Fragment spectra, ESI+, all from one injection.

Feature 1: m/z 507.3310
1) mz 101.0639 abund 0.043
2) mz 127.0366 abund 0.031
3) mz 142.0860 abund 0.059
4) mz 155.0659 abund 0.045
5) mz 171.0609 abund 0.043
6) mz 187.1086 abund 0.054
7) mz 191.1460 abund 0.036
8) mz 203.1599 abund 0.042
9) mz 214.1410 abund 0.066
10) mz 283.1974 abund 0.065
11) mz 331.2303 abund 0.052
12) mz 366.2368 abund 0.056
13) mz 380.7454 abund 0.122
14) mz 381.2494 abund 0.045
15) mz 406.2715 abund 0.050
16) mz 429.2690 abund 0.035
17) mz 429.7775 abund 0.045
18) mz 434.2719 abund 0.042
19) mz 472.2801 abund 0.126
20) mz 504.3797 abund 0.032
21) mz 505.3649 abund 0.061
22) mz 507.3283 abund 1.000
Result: Ion formula probably C29H47O7+. This scan alone may not settle the call. Retention 483 s.

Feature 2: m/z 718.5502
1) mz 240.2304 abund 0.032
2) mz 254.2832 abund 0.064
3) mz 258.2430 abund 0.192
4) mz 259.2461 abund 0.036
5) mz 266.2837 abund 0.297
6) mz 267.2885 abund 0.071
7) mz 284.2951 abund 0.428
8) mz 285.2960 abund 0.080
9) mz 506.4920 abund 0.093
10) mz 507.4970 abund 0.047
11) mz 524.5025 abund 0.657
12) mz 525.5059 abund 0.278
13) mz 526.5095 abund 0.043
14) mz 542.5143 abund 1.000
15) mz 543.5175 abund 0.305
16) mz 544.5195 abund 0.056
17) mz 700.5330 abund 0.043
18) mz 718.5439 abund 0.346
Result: Likely CCCCCCCCCCCCCCCC(O)C(COC1OC(C(=O)O)C(O)C(O)C1O)NC(=O)C(O)CCCCCCCCCCCCC or a close isomer (C39H75NO10, [M+H]+). Retention 690 s.
Possible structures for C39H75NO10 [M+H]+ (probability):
  CCCCCCCCCCCCCCCC(O)C(COC1OC(C(=O)O)C(O)C(O)C1O)NC(=O)C(O)CCCCCCCCCCCCC: 74%
  none of these: 26%
Fragment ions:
  718.5439 = C39H76NO10+ (precursor)
  700.5330 = C39H74NO9+ loss of H2O
  542.5143 = C33H68NO4+
  524.5025 = C33H66NO3+
  507.4970 = C37H63+
  506.4920 = C33H64NO2+
  284.2951 = C18H38NO+
  266.2837 = C18H36N+
  258.2430 = C15H32NO2+
  254.2832 = C17H36N+

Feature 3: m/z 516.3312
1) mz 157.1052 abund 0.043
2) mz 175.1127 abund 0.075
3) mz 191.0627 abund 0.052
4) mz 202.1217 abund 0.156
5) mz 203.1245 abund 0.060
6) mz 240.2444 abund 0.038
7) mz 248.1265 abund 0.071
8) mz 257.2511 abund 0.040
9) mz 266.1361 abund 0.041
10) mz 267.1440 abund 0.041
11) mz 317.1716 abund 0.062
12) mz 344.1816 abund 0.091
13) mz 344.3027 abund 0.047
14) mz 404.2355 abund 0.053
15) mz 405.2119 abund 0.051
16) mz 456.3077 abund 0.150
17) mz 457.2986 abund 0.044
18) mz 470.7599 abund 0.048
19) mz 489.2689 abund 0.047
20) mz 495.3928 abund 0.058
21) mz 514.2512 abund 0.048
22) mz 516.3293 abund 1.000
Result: C28H47NNaO6+; most likely C28H47NO6 as [M+Na]+. No structure assigned. This scan alone may not settle the call. Retention 614 s.
Fragment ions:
  516.3293 = C28H47NNaO6+ (precursor)
  457.2986 = C28H41O5+ loss of H6NNaO
  456.3077 = C26H43NNaO4+ loss of C2H4O2
  344.1816 = C18H27NNaO4+
  175.1127 = C12H15O+

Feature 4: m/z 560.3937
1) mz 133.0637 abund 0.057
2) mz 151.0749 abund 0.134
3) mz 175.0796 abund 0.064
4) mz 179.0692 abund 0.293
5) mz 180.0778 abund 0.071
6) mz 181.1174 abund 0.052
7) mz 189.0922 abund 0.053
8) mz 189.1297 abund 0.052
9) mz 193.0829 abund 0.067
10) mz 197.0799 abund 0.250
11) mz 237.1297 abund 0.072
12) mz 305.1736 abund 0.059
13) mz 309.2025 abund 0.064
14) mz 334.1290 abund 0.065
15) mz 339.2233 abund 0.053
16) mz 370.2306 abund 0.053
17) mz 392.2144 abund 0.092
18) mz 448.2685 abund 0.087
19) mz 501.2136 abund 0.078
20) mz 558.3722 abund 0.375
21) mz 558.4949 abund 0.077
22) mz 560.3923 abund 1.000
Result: Ion formula probably C31H55NNaO6+. This scan alone may not settle the call. Retention 667 s.
Fragment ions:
  560.3923 = C31H55NNaO6+ (precursor)
  448.2685 = C23H39NNaO6+
  334.1290 = C15H21NNaO6+
  237.1297 = C17H17O+
  193.0829 = C9H14NaO3+
  189.1297 = C13H17O+
  189.0922 = C12H13O2+

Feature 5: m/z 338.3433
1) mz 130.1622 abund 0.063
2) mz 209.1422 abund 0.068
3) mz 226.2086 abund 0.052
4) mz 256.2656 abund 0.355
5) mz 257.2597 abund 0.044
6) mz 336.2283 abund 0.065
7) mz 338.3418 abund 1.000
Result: [M+H]+ of C22H43NO; a weak lead is N-cyclohexylhexadecanamide, CCCCCCCCCCCCCCCC(=O)NC1CCCCC1 or something close to it. This scan alone may not settle the call. Retention 669 s.
Possible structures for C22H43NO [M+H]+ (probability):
  N-cyclohexylhexadecanamide, CCCCCCCCCCCCCCCC(=O)NC1CCCCC1: 65%
  none of these: 35%
Fragment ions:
  338.3418 = C22H44NO+ (precursor)
  256.2656 = C16H34NO+ loss of C6H10

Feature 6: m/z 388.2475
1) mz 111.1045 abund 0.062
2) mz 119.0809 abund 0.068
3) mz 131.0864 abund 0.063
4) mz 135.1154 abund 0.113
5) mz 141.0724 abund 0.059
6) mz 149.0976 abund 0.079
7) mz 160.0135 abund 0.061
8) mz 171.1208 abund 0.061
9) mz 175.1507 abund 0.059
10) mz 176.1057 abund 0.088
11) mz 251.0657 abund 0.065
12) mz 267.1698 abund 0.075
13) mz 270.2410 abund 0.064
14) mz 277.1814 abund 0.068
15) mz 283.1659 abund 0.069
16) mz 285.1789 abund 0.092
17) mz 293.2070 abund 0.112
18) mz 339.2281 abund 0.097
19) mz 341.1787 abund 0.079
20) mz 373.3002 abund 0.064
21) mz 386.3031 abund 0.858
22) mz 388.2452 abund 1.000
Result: Ion formula probably C21H35NNaO4+. This ion alone may not settle the call. Retention 534 s.

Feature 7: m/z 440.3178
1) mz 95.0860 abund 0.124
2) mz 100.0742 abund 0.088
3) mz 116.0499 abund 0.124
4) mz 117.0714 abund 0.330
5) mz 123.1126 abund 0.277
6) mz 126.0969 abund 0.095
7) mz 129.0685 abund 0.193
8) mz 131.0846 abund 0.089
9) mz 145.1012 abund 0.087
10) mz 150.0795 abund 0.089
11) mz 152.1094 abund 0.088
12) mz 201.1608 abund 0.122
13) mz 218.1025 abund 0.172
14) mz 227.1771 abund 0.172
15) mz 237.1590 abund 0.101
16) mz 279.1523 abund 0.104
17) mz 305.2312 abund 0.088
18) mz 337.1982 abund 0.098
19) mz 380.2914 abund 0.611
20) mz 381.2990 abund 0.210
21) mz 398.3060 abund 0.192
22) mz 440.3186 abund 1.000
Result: Ion formula C28H42NO3+; adduct and structure open. This scan alone may not settle the call. Retention 579 s.
Fragment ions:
  440.3186 = C28H42NO3+ (precursor)
  398.3060 = C26H40NO2+ loss of C2H2O
  380.2914 = C26H38NO+ loss of C2H4O2
  227.1771 = C17H23+
  145.1012 = C11H13+
  131.0846 = C10H11+
  129.0685 = C10H9+
  117.0714 = C9H9+
  116.0499 = C8H6N+
  100.0742 = C5H10NO+
  95.0860 = C7H11+

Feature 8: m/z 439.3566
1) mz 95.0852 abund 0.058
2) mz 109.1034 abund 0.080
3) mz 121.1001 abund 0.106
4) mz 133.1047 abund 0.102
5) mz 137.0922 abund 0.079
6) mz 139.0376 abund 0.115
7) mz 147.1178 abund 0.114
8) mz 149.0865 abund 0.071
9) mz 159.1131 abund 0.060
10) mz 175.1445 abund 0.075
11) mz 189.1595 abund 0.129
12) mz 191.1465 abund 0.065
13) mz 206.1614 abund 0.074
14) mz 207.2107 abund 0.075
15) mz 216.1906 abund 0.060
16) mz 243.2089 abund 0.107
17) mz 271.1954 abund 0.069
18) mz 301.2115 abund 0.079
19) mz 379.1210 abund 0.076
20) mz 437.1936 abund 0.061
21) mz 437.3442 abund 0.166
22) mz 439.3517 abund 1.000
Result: Ion formula probably C30H47O2+. Retention 668 s.

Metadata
Organism or sample type: Cyanobacteria
Mass spectrometer: maXis
Preparation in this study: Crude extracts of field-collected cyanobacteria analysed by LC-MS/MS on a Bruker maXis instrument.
Sample metadata: method: maXis LC-MS/MS; material: field-collected marine cyanobacteria crude extract
Project: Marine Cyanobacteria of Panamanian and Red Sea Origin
Keywords: cyanobacteria
